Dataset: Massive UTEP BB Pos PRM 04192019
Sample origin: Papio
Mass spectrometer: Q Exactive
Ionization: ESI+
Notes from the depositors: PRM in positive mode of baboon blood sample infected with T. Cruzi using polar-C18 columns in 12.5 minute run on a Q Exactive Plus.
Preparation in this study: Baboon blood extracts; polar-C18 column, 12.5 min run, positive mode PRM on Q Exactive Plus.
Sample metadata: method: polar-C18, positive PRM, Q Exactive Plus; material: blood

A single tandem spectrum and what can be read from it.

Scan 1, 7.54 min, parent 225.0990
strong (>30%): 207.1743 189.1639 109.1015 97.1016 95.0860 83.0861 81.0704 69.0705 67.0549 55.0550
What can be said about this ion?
Reads as inorganic or metal-containing ion. A better scan would help confirm this.
